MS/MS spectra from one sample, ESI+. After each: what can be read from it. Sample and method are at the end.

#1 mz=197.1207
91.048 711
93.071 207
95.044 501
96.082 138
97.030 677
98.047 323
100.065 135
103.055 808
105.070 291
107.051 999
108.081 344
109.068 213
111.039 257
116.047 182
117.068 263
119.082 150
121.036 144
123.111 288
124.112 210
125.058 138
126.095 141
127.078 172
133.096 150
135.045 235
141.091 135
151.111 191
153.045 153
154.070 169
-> Fragments with one fitting formula: 97.030 C5H5O2+. Elutes at 2549 s.

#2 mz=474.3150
250.063 83
306.122 124 C16H21NO3P+
307.125 45
362.187 999 C20H29NO3P+
363.193 182
418.251 989 C24H37NO3P+ (C4H8 lost)
419.250 299
420.256 54
-> Ion formula probably C28H45NO3P+. (p = 0.53). Elutes at 1849 s.
Structure candidates for C28H44NO3P [M+H]+, most likely first: 0.13 CC(C)(C)c1ccc(OP(N)(=O)Oc2ccc(C(C)(C)C)cc2C(C)(C)C)c(C(C)(C)C)c1 (in silico); 0.87 something else

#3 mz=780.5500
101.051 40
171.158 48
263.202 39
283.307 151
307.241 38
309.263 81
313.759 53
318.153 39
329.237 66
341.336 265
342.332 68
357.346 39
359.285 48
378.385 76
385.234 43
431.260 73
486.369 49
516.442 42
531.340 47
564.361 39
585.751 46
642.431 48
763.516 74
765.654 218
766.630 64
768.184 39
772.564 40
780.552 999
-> Neutral losses: NH3 to 763.516. Fragments with one fitting formula: 171.158 C8H19N4+. Elutes at 1935 s.

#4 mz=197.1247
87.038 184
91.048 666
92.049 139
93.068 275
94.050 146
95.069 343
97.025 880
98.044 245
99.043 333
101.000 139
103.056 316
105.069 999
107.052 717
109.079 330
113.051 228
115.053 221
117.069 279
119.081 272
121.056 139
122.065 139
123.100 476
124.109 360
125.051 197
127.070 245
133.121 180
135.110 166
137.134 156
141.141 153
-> Fragments with one fitting formula: 135.110 C5H15N2O2+, 133.121 C7H17O2+. Elutes at 2540 s.

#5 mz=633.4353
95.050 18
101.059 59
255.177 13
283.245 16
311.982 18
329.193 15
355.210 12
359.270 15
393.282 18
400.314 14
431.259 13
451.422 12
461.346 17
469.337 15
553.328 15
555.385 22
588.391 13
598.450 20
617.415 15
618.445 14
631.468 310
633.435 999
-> Ion formula probably C32H66KO9+. This ion alone may not settle the call. Elutes at 1978 s.

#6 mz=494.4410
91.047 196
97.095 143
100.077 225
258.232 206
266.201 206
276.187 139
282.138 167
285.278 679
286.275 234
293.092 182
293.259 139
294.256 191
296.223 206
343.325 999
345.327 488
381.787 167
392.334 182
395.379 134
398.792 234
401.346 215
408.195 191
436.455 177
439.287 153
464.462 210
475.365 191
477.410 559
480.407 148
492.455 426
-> Neutral losses: NH3 to 477.410. Fragments with one fitting formula: 100.077 C5H10NO+. Elutes at 2026 s.

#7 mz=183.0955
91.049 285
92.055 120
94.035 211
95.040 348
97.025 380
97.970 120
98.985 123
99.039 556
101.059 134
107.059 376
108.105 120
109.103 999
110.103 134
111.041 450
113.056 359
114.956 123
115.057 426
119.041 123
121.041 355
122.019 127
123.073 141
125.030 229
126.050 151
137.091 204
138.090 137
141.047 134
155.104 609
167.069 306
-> Neutral losses: C3H6 to 141.047, C2H4O2 to 123.073. Elutes at 2444 s.

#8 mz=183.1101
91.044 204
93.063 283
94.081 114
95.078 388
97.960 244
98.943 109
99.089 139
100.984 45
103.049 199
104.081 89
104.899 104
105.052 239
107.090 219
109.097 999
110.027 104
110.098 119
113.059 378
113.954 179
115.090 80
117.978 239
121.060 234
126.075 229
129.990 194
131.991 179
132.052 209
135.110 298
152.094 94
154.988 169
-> Fragments with one fitting formula: 104.081 C3H10N3O+. Elutes at 2605 s.

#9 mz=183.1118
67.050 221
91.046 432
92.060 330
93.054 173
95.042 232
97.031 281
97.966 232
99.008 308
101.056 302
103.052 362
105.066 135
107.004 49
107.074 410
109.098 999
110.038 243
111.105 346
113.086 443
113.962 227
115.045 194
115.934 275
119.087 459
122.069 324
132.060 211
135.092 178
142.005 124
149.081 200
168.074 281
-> No confident match or formula. Elutes at 2547 s.

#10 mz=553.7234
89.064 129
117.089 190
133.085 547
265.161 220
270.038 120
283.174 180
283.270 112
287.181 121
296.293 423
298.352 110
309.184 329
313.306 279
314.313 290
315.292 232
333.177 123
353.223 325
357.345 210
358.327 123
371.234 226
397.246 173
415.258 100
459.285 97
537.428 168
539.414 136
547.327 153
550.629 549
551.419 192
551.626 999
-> Not annotated. Elutes at 1864 s.

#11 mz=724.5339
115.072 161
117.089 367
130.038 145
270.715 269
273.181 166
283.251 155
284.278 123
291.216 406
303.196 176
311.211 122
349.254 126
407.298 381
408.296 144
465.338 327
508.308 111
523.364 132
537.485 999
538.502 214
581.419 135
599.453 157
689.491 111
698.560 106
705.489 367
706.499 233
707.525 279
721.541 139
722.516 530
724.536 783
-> Neutral losses: H2O + NH3 to 689.491. Formula candidates: C41H74NO9+ (78% of fragment height). Elutes at 1871 s.

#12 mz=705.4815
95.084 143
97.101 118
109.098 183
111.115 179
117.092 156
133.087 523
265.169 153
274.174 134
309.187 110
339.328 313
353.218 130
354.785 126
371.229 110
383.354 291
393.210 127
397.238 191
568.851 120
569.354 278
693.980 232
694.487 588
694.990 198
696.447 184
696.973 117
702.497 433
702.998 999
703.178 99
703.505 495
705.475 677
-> Fragments with one fitting formula: 111.115 C8H15+, 97.101 C7H13+. Elutes at 1915 s.

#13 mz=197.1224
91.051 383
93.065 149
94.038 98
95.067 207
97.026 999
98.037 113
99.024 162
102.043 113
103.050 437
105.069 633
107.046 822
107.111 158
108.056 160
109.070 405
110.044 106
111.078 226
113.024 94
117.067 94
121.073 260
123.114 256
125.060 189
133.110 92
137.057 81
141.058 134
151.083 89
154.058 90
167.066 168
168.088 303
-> Neutral losses: C4H8 to 141.058. Elutes at 2490 s.

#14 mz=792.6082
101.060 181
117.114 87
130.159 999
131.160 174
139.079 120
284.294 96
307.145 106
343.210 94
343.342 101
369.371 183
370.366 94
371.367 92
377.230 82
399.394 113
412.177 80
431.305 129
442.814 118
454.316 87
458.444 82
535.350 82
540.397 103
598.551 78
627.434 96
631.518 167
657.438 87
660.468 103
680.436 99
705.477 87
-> Fragments with one fitting formula: 130.159 C8H20N+, 117.114 C4H13N4+. Elutes at 2028 s.

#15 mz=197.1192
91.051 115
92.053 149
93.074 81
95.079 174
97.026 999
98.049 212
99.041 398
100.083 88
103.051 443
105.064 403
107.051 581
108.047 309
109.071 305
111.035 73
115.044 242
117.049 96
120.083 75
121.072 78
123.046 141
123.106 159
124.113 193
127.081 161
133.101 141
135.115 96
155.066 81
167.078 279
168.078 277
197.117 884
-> Neutral losses: CH2O2 + H2O to 133.101. Fragments with one fitting formula: 124.113 C8H14N+. Elutes at 2477 s.

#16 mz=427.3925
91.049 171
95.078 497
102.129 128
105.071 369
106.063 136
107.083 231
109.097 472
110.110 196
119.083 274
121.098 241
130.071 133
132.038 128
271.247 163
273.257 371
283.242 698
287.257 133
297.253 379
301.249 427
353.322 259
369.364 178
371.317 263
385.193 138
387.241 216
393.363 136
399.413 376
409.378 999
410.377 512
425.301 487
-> Neutral losses: H2O to 409.378. Fragments with one fitting formula: 102.129 C6H16N+. Elutes at 1823 s.

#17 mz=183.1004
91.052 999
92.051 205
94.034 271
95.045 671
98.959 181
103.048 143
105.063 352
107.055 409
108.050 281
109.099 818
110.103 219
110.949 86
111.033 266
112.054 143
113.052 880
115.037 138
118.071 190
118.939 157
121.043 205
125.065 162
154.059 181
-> Neutral losses: C5H8 to 115.037, C2H2O3 to 109.099. Elutes at 2533 s.

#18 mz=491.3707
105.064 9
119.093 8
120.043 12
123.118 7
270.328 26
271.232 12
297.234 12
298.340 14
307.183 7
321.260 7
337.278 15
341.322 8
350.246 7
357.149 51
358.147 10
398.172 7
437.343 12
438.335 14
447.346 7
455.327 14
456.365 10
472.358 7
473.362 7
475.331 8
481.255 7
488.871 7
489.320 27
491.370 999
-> Fragments with one fitting formula: 123.118 C9H15+, 105.064 C3H9N2O2+. Elutes at 1825 s.

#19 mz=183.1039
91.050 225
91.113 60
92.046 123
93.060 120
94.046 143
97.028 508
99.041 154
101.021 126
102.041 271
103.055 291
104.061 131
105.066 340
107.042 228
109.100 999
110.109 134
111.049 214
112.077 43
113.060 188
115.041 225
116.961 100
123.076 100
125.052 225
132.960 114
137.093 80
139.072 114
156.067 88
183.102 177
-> Ion formula probably C10H15O3+. A better scan would help confirm this. Elutes at 2432 s.

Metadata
Organism or sample type: Streptomyces
Instrument: micrOTOF-Q II
Sample metadata: material: bacterial culture extract; medium: A1 liquid medium; insecticidal activity class: C; extract: ethyl acetate; setting: deep sea; method: C18 reverse phase, ESI positive, micrOTOF-Q II
Title: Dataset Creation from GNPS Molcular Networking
